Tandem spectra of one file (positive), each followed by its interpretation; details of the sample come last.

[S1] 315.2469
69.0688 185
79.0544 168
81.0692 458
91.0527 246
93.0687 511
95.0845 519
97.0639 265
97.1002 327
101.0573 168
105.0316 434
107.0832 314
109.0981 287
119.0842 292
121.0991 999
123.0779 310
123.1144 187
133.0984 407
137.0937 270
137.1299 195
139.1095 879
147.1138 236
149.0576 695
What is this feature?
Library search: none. No formula scored well. Low-mass fragments fit 97.1002 C7H13+, 79.0544 C6H7+, 69.0688 C5H9+. Observed at 394 s.

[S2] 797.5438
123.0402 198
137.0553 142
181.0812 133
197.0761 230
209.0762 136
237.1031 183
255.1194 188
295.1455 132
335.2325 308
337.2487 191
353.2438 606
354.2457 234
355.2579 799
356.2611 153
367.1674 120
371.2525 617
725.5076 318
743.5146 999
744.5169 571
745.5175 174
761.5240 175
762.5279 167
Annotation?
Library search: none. No formula scored well. Mass differences fit 2 H2O to 761.5240, 3 H2O to 743.5146. Observed at 445 s.

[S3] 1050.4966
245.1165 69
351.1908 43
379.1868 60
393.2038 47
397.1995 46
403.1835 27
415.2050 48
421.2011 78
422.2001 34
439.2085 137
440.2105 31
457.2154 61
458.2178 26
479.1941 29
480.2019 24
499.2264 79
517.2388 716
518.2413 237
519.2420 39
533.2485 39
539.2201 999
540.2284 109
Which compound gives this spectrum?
Ion formula probably C56H76NO18+. Another ion of the same compound would help confirm this. Much of the strong signal is not assigned to this ion. Observed at 319 s.

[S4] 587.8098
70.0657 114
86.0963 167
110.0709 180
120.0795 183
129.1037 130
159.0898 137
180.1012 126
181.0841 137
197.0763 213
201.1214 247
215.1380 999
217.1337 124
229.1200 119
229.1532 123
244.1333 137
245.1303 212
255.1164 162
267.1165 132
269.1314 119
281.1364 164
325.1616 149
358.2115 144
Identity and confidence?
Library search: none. No formula scored well. Low-mass fragments fit 86.0963 C5H12N+, 70.0657 C4H8N+. Possible markers: 86.0963 (leucine or isoleucine immonium). Observed at 270 s.

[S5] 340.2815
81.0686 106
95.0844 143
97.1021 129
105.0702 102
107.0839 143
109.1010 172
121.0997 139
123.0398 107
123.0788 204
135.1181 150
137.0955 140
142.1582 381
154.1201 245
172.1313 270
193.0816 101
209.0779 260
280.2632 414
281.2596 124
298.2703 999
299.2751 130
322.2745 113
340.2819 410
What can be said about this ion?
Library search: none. No formula scored well. Mass differences fit C2H2O to 298.2703. Low-mass fragments fit 142.1582 C9H20N+, 109.1010 C8H13+, 105.0702 C8H9+, 97.1021 C7H13+. Observed at 469 s.

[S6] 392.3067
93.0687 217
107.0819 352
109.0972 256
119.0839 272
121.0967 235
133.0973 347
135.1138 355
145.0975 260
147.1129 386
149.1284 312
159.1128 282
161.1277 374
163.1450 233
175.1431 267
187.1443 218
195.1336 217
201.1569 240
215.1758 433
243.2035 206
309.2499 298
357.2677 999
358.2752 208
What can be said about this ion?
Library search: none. No formula scored well. Mass differences fit H2O + NH3 to 357.2677. Low-mass fragments fit 121.0967 C4H13N2O2+. Observed at 338 s.

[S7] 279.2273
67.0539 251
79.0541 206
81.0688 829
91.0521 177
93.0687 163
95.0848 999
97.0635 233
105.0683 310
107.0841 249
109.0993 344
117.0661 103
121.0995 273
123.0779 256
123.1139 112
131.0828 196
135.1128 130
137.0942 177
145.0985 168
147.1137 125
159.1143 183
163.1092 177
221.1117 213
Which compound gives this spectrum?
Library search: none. No formula scored well. Low-mass fragments fit 79.0541 C6H7+, 67.0539 C5H7+. Observed at 418 s.

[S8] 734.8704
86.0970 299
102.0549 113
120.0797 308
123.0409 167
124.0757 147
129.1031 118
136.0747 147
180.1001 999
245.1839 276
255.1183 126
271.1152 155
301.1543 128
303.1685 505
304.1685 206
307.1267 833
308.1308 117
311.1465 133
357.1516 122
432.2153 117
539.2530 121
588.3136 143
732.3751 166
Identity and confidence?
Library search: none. No formula scored well. Low-mass fragments fit 129.1031 C6H13N2O+, 102.0549 C4H8NO2+, 86.0970 C5H12N+. Possible markers: 86.0970 (leucine or isoleucine immonium). Observed at 282 s.

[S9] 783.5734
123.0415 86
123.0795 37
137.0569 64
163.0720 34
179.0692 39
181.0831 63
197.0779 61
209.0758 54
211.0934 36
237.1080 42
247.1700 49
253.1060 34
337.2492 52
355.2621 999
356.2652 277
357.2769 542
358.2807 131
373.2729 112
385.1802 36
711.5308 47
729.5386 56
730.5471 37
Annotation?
Tentatively CC(CCC(=O)O)C1CCC2C3C(O)CC4CC(OC(=O)CCC(C)C5CCC6C7C(O)CC8CC(O)CCC8(C)C7CC(O)C56C)CCC4(C)C3CCC12C or a related isomer (C48H78O8, [M+H]+). (p = 0.51). Observed at 518 s.
Peak formulas, by exact mass: 711.5308: C48H71O4+ (H8O4 lost); 373.2729: C24H37O3+; 357.2769: C24H37O2+; 355.2621: C24H35O2+; 247.1700: C16H23O2+
Possible structures for C48H78O8 [M+H]+ (probability): 0.24 CC(CCC(=O)O)C1CCC2C3C(O)CC4CC(OC(=O)CCC(C)C5CCC6C7C(O)CC8CC(O)CCC8(C)C7CC(O)C56C)CCC4(C)C3CCC12C; 0.12 CC(CCC(=O)OC1CCC2(C)C(C1)CC(O)C1C2CC(O)C2(C)C(C(C)CCC(=O)O)CCC12)C1CCC2C3CCC4CC(O)CCC4(C)C3CC(O)C12C; 0.07 CC(CCC(=O)OC1CCC2(C)C(C1)CC(O)C1C2CC(O)C2(C)C(C(C)CCC(=O)O)CCC12)C1CCC2C3C(O)CC4CC(O)CCC4(C)C3CCC12C; 0.57 none of these

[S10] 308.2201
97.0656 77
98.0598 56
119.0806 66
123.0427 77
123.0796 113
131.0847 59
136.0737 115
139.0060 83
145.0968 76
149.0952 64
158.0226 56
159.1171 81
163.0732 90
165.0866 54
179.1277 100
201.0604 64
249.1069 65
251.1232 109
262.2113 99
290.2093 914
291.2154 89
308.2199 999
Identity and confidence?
Likely formula C18H29NO3 ([M+H]+, ion C18H30NO3+). A better scan would help confirm this. (p = 0.86). Observed at 284 s.
Peak formulas, by exact mass: 308.2199: C18H30NO3+ (precursor); 290.2093: C18H28NO2+ (H2O lost); 159.1171: C12H15+; 149.0952: C10H13O+; 131.0847: C10H11+; 98.0598: C5H8NO+; 97.0656: C6H9O+

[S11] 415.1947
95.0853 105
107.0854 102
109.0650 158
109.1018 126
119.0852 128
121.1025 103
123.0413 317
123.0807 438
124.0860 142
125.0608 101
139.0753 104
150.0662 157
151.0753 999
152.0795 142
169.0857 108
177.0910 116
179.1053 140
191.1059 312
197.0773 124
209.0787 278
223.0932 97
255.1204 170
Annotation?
Ion formula probably C19H28N4NaO5+. This spectrum alone may not be enough to confirm it. (p = 0.56). Observed at 641 s.
Peak formulas, by exact mass: 223.0932: C10H16NaO4+; 197.0773: C8H14NaO4+; 191.1059: C12H15O2+; 177.0910: C11H13O2+; 169.0857: C9H13O3+; 151.0753: C9H11O2+; 150.0662: C7H8N3O+; 139.0753: C8H11O2+; 119.0852: C9H11+; 109.1018: C8H13+; 109.0650: C7H9O+; 107.0854: C8H11+; 95.0853: C7H11+

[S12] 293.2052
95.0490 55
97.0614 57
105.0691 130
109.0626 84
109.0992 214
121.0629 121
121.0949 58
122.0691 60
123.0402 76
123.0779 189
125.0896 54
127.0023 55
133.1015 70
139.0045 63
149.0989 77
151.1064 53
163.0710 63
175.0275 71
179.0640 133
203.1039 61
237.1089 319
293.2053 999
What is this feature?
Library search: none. No formula scored well. Low-mass fragments fit 133.1015 C10H13+. Observed at 404 s.

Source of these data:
Species: Homo sapiens
MS platform: maXis
Sample metadata: method: C18 RP-UHPLC, positive ESI, Bruker maXis Impact HD; material: feces (swab extract); extract: 90% ethanol, resuspended in 50% methanol
Study: feeding study
